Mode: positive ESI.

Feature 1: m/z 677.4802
Main peaks: [677.4811 [precursor]]
Other peaks: [89.0599 [C4H9O2+] 133.0845 177.1125 [C8H17O4+] 232.1297 271.2635 [C17H35O2+] 674.4218 674.5136 675.4095 675.4589]
Best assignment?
Likely formula C34H70O11 ([M+Na]+, ion C34H70NaO11+). Likely class: Organooxygen compounds. Another ion of the same compound would help confirm this. Elutes at 408 s.

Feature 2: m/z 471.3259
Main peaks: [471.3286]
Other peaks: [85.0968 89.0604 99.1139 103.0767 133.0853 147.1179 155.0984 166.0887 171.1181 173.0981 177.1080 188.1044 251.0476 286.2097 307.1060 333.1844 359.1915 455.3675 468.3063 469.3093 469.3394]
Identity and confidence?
Fragments with one fitting formula: 133.0853 C6H13O3+. Possible markers: 133.0853 (polyethylene glycol unit). Elutes at 407 s.

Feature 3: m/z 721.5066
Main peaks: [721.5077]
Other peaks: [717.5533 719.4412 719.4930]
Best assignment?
Tentative composition C36H74NaO12+. Another ion of the same compound would help confirm this. Elutes at 414 s.

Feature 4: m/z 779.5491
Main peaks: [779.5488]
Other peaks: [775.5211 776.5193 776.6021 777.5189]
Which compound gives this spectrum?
Tentative composition C39H80NaO13+. Another ion of the same compound would help confirm this. Elutes at 425 s.

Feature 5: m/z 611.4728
Main peaks: [89.0593 [C4H9O2+] 133.0862 [C6H13O3+] 177.1113 [C8H17O4+] 271.2633 [C17H35O2+] 283.2608 315.2865 415.2539 [C18H39O10+ (C14H28 lost)] 608.0319 608.3655 611.4738 [precursor]]
Other peaks: [85.1008 [C6H13+] 87.0436 [C4H7O2+] 103.0753 [C5H11O2+] 113.1340 117.0897 183.2082 189.1106 221.1376 [C10H21O5+] 265.1641 [C12H25O6+] 272.2683 279.1797 [C13H27O6+] 416.2532]
What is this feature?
Likely formula C32H66O10 ([M+H]+, ion C32H67O10+). Elutes at 416 s.
Candidates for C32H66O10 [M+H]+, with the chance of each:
  CCCCCCCCCCCCCCOCCOCCOCCOCCOCCOCCOCCOCCOCCO, p=21%
  none of these, p=79%

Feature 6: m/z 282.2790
Main peaks: [282.2803 [precursor]]
Other peaks: [83.0861 [C6H11+ (C12H25NO lost)] 85.1006 [C6H13+ (C12H23NO lost)] 95.0875 97.0649 [C6H9O+ (C12H27N lost)] 97.1012 [C7H13+ (C11H23NO lost)] 100.0766 107.0865 109.1016 [C8H13+ (C10H23NO lost)] 111.0803 [C7H11O+ (C11H25N lost)] 111.1161 [C8H15+ (C10H21NO lost)] 114.0904 [C6H12NO+ (C12H24 lost)] 125.1330 [C9H17+ (C9H19NO lost)] 128.1067 [C7H14NO+ (C11H22 lost)] 149.1310 156.1394 163.1489 177.1618 212.1992 247.2426 [C18H31+ (H2O + NH3 lost)] 265.2510 266.2566]
Which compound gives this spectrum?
Ion formula C18H36NO+; adduct and structure open. Likely class: Fatty Acyls. Elutes at 423 s.

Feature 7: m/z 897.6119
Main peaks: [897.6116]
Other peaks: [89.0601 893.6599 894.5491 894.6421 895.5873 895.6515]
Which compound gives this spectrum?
Tentative composition C44H90NaO16+. Another ion of the same compound would help confirm this. Elutes at 409 s.

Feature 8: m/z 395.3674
Main peaks: [395.3680 [precursor]]
Other peaks: [81.0696 [C6H9+] 85.1005 [C6H13+] 93.0703 [C7H9+] 95.0853 [C7H11+] 105.0693 [C8H9+] 107.0859 [C8H11+] 109.1010 [C8H13+] 119.0845 [C9H11+] 131.0857 [C10H11+] 133.1004 [C10H13+] 145.1008 [C11H13+] 147.1160 [C11H15+] 157.1009 [C12H13+] 159.1172 [C12H15+] 161.1320 [C12H17+] 173.1318 [C13H17+] 199.1458 213.1643 [C16H21+ (C13H26 lost)] 241.1916 255.2111 [C19H27+ (C10H20 lost)] 275.2735 [C20H35+ (C9H12 lost)]]
Best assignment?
Tentative composition C29H47+. Likely class: Steroids and steroid derivatives. Elutes at 412 s.
Candidates, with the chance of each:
  Ikshusterol, CCC(CCC(C)C1CCC2C3C(O)C=C4CC(O)CCC4(C)C3CCC12C)C(C)C as [M+H-2H2O]+, p=19%
  Stigmast-4-ene-3,6-diol, CCC(CCC(C)C1CCC2C3CC(O)C4=CC(O)CCC4(C)C3CCC12C)C(C)C as [M+H-2H2O]+, p=4%
  CCC(CCC(C)C1CCC2C3C=CC4=CC=CCC4(C)C3CCC12C)C(C)C as [M+H]+, p=4%
  none of these, p=73%

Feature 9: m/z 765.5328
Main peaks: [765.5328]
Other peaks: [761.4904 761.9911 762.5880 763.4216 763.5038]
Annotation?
Tentative composition C38H78NaO13+. Another ion of the same compound would help confirm this. Elutes at 412 s.

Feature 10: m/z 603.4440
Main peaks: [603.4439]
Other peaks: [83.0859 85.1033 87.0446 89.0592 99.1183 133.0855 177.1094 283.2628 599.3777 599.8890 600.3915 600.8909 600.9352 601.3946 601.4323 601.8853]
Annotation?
Fragments with one fitting formula: 133.0855 C6H13O3+, 89.0592 C4H9O2+. Possible markers: 133.0855 (polyethylene glycol unit), 89.0592 (polyethylene glycol unit). Elutes at 410 s.

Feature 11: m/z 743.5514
Main peaks: [89.0596 [C4H9O2+] 133.0866 [C6H13O3+] 177.1123 [C8H17O4+] 265.1640 [C12H25O6+] 283.2624 [C18H35O2+] 285.2757 483.3665 743.5522 [precursor]]
Other peaks: [85.1020 [C6H13+] 87.0454 117.0893 175.0967 [C8H15O4+] 221.1371 [C10H21O5+] 243.1554 284.2687 309.1855 [C21H25O2+] 329.3031 353.2139 397.2496 484.3713 485.2865 547.3257]
Best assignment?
Likely formula C38H78O13 ([M+H]+, ion C38H79O13+). Likely class: Organooxygen compounds. Elutes at 420 s.
Candidates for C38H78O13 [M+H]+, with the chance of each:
  CCCCCCCCCCCCCCOCCOCCOCCOCCOCCOCCOCCOCCOCCOCCOCCOCCO, p=46%
  none of these, p=54%

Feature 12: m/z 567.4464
Main peaks: [83.0864 [C6H11+] 85.1014 [C6H13+] 89.0597 [C4H9O2+] 103.0742 113.1314 [C8H17+] 131.1081 133.0855 [C6H13O3+] 169.1976 177.1129 [C8H17O4+] 183.2115 [C13H27+] 221.1382 [C10H21O5+] 271.2614 283.2638 [C18H35O2+] 284.2631 315.2876 371.2273 [C16H35O9+ (C14H28 lost)] 567.4442 [precursor]]
Other peaks: [147.1019 [C7H15O3+] 175.1337 [C9H19O3+] 272.2733 372.2334 564.3498]
What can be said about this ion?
Likely formula C30H62O9 ([M+H]+, ion C30H63O9+). A better scan would help confirm this. Elutes at 417 s.
Candidates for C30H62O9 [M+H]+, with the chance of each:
  CCCCCCCCCCCCCCOCCOCCOCCOCCOCCOCCOCCOCCO, p=32%
  none of these, p=68%

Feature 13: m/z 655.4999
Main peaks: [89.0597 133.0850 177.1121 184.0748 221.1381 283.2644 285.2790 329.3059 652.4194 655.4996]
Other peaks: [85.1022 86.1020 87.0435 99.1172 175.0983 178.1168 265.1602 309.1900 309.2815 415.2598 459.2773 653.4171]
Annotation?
Fragments with one fitting formula: 99.1172 C7H15+, 89.0597 C4H9O2+, 87.0435 C4H7O2+. Possible markers: 89.0597 (polyethylene glycol unit). Elutes at 422 s.

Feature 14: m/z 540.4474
Main peaks: [89.0607 133.0852 177.1129 523.4207 [C28H59O8+ (NH3 lost)] 524.4240 540.4471 [precursor]]
Other peaks: [85.1008 [C6H13+] 99.1159 [C7H15+] 101.0589 [C5H9O2+] 113.1325 [C8H17+] 183.2071 221.1385 283.1731 285.2779 [C18H37O2+] 309.2787 327.2027 329.3108 479.3959 480.3957 525.4232 537.3483 538.3224]
What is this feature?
Tentative composition C28H62NO8+. A better scan would help confirm this. Elutes at 426 s.
Candidates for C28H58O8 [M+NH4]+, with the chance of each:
  CCCCCCCCCCCCCCOCCOCCOCCOCCOCCOCCOCCO, p=24%
  none of these, p=76%

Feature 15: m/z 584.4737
Main peaks: [85.1010 [C6H13+] 89.0596 [C4H9O2+] 133.0854 [C6H13O3+] 177.1128 [C8H17O4+] 567.4469 [C30H63O9+ (NH3 lost)] 568.4566 584.4737 [precursor]]
Other peaks: [86.1035 99.1184 183.2093 221.1350 265.1626 309.2784 [C20H37O2+] 310.2811 327.2101 329.3046 371.2225 523.4250 581.3708 581.8936 582.3666 582.4085]
What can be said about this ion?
Tentatively CCCCCCCCCCCCCCOCCOCCOCCOCCOCCOCCOCCOCCO or a related isomer (C30H62O9, [M+NH4]+). A better scan would help confirm this. Elutes at 424 s.
Candidates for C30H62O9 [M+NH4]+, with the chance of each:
  CCCCCCCCCCCCCCOCCOCCOCCOCCOCCOCCOCCOCCO, p=62%
  none of these, p=38%
